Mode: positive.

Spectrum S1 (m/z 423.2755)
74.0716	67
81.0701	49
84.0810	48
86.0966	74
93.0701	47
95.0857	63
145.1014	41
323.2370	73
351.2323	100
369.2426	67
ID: Low-mass fragments fit 145.1014 C11H13+, 95.0857 C7H11+, 93.0701 C7H9+, 86.0966 C5H12N+, 84.0810 C5H10N+, 81.0701 C6H9+, 74.0716 C2H8N3+. Often a marker: 86.0966 (leucine or isoleucine immonium), 84.0810 (lysine or pipecolate immonium); isomers are possible. Candidate ion formulas, none certain: C17H39N6O4S+, score 0.18. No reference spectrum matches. tR 3.2 min.

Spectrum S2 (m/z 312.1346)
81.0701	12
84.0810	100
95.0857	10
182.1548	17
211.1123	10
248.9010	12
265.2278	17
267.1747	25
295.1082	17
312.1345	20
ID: Ion formula probably C17H18N3O3+. (p = 0.89). tR 3.2 min.
Fragment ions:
- m/z 81.0701 C6H9+
- m/z 84.0810 C5H10N+
- m/z 95.0857 C7H11+
- m/z 211.1123 C15H15O+
- m/z 295.1082 C17H15N2O3+ (NH3 lost)
- m/z 312.1345 C17H18N3O3+ (precursor)

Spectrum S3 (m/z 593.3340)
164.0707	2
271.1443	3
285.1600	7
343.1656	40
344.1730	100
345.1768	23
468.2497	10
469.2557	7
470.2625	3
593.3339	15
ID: Ion C33H45N4O6+, likely [M+H]+ of C33H44N4O6; structure open. Likely class: Tetrapyrroles and derivatives. (p = 0.74). tR 3.2 min.
Structure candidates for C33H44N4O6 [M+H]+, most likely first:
- 16% CCC1=C(C)C(Cc2[nH]c(C=C3N=C(CC4NC(=O)C(C)C4CC)C(C)=C3CCC(=O)O)c(CCC(=O)O)c2C)NC1=O (in silico)
- 84% other
Fragment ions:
- m/z 285.1600 C17H21N2O2+
- m/z 343.1656 C19H23N2O4+
- m/z 344.1730 C19H24N2O4+•
- m/z 468.2497 C26H34N3O5+
- m/z 593.3339 C33H45N4O6+ (precursor)

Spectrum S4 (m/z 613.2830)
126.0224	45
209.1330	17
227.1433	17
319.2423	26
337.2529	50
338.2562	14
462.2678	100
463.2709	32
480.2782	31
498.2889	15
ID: Ion formula C26H49N2O10S2+; adduct and structure open. Likely class: Steroids and steroid derivatives. (p = 0.99). tR 3.2 min.
Fragment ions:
- m/z 126.0224 C2H8NO3S+
- m/z 227.1433 C16H19O+

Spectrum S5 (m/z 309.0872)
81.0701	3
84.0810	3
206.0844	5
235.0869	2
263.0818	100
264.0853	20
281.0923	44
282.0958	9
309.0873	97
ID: [M+H]+ of C17H12N2O4, probably Flazin, O=C(O)c1cc2c([nH]c3ccccc32)c(-c2ccc(CO)o2)n1. Likely class: Harmala alkaloids. (p = 0.80). tR 3.2 min.
Structure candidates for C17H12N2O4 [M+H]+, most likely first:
- 80% Flazin, O=C(O)c1cc2c([nH]c3ccccc32)c(-c2ccc(CO)o2)n1
- 20% other
Fragment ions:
- m/z 263.0818 C16H11N2O2+ (CH2O2 lost)
- m/z 281.0923 C16H13N2O3+ (CO lost)
- m/z 309.0873 C17H13N2O4+ (precursor)

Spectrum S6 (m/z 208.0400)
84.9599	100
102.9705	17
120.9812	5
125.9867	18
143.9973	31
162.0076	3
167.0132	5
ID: Likely calcium adduct ion: CaC7H10N3O2+. (p = 0.80). tR 3.2 min.

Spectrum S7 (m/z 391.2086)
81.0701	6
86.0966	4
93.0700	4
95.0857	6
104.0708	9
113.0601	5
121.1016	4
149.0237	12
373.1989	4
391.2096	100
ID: Neutral losses: H2O to 373.1989. Low-mass fragments fit 121.1016 C9H13+, 113.0601 C6H9O2+, 104.0708 C4H10NO2+, 95.0857 C7H11+, 93.0700 C7H9+, 86.0966 C5H12N+, 81.0701 C6H9+. Often a marker: 86.0966 (leucine or isoleucine immonium); isomers are possible. No formula scored well. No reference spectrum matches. tR 3.3 min.

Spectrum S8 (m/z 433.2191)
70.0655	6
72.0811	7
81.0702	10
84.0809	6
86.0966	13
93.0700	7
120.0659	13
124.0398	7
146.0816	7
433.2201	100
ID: Candidate ion formulas, none certain: C19H33N2O9+, score 0.85. If right, neutral C19H32N2O9, [M+H]+. Under C19H33N2O9+: fragment formulas: 146.0816 C6H12NO3+, 124.0398 C6H6NO2+, 120.0659 C4H10NO3+, 93.0700 C7H9+, 86.0966 C5H12N+, 84.0809 C5H10N+, 81.0702 C6H9+, 72.0811 C4H10N+, 70.0655 C4H8N+. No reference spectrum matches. tR 3.3 min.

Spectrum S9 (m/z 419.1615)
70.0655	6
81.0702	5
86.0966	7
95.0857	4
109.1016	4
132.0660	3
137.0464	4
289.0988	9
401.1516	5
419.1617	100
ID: Ion C19H28N2NaO5S+, likely [M+Na]+ of C19H28N2O5S; structure open. This ion alone may not settle the call. (p = 0.85). tR 3.3 min.
Fragment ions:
- m/z 70.0655 C4H8N+
- m/z 81.0702 C6H9+
- m/z 86.0966 C5H12N+
- m/z 95.0857 C7H11+
- m/z 109.1016 C8H13+
- m/z 132.0660 C5H10NO3+
- m/z 289.0988 C13H18N2NaO2S+
- m/z 401.1516 C19H26N2NaO4S+ (H2O lost)
- m/z 419.1617 C19H28N2NaO5S+ (precursor)

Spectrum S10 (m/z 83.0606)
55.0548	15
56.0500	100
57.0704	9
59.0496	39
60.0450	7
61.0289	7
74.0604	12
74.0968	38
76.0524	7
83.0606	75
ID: [M+H]+ of C4H6N2; best candidate, uncertain: Fomepizole, Cc1cn[nH]c1. tR 3.3 min.

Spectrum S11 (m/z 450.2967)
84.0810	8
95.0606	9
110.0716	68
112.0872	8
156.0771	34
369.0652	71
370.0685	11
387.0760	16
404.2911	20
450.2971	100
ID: Ion formula probably C24H40N3O5+. (p = 0.53). tR 3.3 min.
Fragment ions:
- m/z 84.0810 C5H10N+
- m/z 95.0606 C5H7N2+
- m/z 110.0716 C5H8N3+
- m/z 112.0872 C5H10N3+
- m/z 156.0771 C6H10N3O2+
- m/z 404.2911 C23H38N3O3+ (CH2O2 lost)
- m/z 450.2971 C24H40N3O5+ (precursor)

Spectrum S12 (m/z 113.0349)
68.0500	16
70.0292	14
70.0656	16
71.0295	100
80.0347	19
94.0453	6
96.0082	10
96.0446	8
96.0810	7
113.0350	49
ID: Ion C4H5N2O2+, likely [M+H]+ of C4H4N2O2; structure open. Some main peaks are unassigned, so the spectrum may be mixed. tR 3.3 min.

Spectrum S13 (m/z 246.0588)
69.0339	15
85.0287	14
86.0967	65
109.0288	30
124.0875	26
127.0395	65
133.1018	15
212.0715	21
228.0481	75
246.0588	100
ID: Ion formula C13H12NO2S+; adduct and structure open. This scan alone may not settle the call. tR 3.4 min.

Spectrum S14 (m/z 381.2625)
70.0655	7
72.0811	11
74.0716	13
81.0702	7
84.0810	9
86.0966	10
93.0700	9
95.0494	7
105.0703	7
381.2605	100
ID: Low-mass fragments fit 105.0703 C8H9+, 95.0494 C6H7O+, 93.0700 C7H9+, 86.0966 C5H12N+, 84.0810 C5H10N+, 81.0702 C6H9+, 74.0716 C2H8N3+, 72.0811 C4H10N+, 70.0655 C4H8N+. Often a marker: 86.0966 (leucine or isoleucine immonium), 84.0810 (lysine or pipecolate immonium), 70.0655 (proline immonium); isomers are possible. No formula scored well. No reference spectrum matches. tR 3.4 min.

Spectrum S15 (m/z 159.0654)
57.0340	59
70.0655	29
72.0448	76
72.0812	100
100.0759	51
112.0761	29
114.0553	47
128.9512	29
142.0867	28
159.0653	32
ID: Low-mass fragments fit 114.0553 C5H8NO2+, 57.0340 C3H5O+. No formula scored well. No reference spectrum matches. tR 3.4 min.

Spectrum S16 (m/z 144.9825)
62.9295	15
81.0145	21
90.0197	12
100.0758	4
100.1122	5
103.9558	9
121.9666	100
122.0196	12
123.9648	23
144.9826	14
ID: Reads as inorganic or metal-containing ion. This scan alone may not settle the call. (p = 0.78). tR 3.4 min.

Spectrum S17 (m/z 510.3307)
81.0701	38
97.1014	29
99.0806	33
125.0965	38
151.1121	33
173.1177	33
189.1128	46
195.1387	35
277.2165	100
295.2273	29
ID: Ion C24H48NO10+, likely [M+NH4]+ of C24H44O10; structure open. (p = 0.89). tR 3.4 min.
Fragment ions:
- m/z 81.0701 C6H9+
- m/z 97.1014 C7H13+
- m/z 99.0806 C6H11O+
- m/z 125.0965 C8H13O+
- m/z 151.1121 C10H15O+
- m/z 173.1177 C9H17O3+
- m/z 189.1128 C9H17O4+
- m/z 195.1387 C12H19O2+
- m/z 277.2165 C18H29O2+

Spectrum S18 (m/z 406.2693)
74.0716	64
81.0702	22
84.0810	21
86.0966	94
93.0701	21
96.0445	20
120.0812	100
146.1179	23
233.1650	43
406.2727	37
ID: Ion formula probably C22H36N3O4+. (p = 0.67). tR 3.4 min.
Fragment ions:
- m/z 81.0702 C6H9+
- m/z 84.0810 C5H10N+
- m/z 86.0966 C5H12N+
- m/z 93.0701 C7H9+
- m/z 96.0445 C5H6NO+
- m/z 120.0812 C8H10N+
- m/z 146.1179 C7H16NO2+
- m/z 233.1650 C14H21N2O+
- m/z 406.2727 C22H36N3O4+ (precursor)

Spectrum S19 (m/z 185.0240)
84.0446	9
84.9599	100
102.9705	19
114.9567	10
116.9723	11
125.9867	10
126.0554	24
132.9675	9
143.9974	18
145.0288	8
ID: Likely calcium adduct ion: CaC5H9N2O3+. (p = 0.68). tR 3.4 min.

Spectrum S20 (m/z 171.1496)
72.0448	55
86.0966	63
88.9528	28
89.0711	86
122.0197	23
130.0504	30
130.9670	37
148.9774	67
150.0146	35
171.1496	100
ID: Ion formula probably C9H19N2O+. This scan alone may not settle the call. tR 3.4 min.

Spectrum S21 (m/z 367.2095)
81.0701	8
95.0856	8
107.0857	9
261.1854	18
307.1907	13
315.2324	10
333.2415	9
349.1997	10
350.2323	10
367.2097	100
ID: Neutral losses: H2O to 349.1997. Low-mass fragments fit 107.0857 C8H11+, 95.0856 C7H11+, 81.0701 C6H9+. No formula scored well. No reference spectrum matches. tR 3.4 min.

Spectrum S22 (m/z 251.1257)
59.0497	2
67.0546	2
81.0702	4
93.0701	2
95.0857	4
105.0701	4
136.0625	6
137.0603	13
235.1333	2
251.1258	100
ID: Low-mass fragments fit 136.0625 C5H6N5+, 95.0857 C7H11+, 93.0701 C7H9+, 81.0702 C6H9+, 67.0546 C5H7+, 59.0497 C3H7O+. Often a marker: 136.0625 (protonated adenine); isomers are possible. Candidate ion formulas, none certain: C10H15N6O2+, score 0.14. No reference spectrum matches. tR 3.5 min.

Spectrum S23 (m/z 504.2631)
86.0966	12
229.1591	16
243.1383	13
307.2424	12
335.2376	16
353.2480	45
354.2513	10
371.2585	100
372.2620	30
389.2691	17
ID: Ion formula C24H42NO8S+; adduct and structure open. tR 3.5 min.

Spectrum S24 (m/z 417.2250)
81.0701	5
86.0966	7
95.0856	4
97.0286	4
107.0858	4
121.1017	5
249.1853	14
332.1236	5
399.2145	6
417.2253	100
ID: Neutral losses: H2O to 399.2145. Low-mass fragments fit 121.1017 C9H13+, 107.0858 C8H11+, 97.0286 C5H5O2+, 95.0856 C7H11+, 86.0966 C5H12N+, 81.0701 C6H9+. Often a marker: 86.0966 (leucine or isoleucine immonium); isomers are possible. Candidate ion formulas, none certain: C19H33N2O8+, score 0.22. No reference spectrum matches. tR 3.5 min.

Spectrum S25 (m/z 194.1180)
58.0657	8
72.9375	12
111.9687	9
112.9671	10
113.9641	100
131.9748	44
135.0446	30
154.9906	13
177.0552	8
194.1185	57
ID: Ion formula probably C11H16NO2+. This scan alone may not settle the call. Some main peaks are unassigned, so the spectrum may be mixed. tR 3.5 min.

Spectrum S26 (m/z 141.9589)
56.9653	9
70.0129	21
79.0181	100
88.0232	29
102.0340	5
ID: No formula scored well. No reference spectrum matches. tR 3.5 min.

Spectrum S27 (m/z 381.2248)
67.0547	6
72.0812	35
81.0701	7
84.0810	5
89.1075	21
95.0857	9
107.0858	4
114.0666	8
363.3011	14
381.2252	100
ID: Low-mass fragments fit 114.0666 C4H8N3O+, 107.0858 C8H11+, 95.0857 C7H11+, 89.1075 C4H13N2+, 84.0810 C5H10N+, 81.0701 C6H9+, 72.0812 C4H10N+, 67.0547 C5H7+. No formula scored well. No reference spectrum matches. tR 3.5 min.

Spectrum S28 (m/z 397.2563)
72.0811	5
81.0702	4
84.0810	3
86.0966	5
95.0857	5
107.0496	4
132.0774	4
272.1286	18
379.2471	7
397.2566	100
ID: Neutral losses: H2O to 379.2471. Low-mass fragments fit 107.0496 C7H7O+, 95.0857 C7H11+, 86.0966 C5H12N+, 84.0810 C5H10N+, 81.0702 C6H9+, 72.0811 C4H10N+. Often a marker: 86.0966 (leucine or isoleucine immonium), 84.0810 (lysine or pipecolate immonium); isomers are possible. No formula scored well. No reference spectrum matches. tR 3.5 min.

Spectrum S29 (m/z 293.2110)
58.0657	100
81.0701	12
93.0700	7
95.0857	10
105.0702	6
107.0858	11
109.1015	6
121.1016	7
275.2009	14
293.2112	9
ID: Ion formula C18H29O3+; adduct and structure open. Some main peaks are unassigned, so the spectrum may be mixed. tR 3.6 min.

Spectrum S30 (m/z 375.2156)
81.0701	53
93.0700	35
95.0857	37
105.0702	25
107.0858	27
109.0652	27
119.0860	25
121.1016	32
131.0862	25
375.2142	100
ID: Low-mass fragments fit 131.0862 C10H11+, 121.1016 C9H13+, 119.0860 C9H11+, 109.0652 C7H9O+, 107.0858 C8H11+, 105.0702 C8H9+, 95.0857 C7H11+, 93.0700 C7H9+, 81.0701 C6H9+. No formula scored well. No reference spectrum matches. tR 3.6 min.

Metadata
Organism or sample type: Mus musculus
Instrument: Q-Exactive
Material: feces
Genotype: Apoe knockout
Data set: ApoEKO IHC mousegut
MassIVE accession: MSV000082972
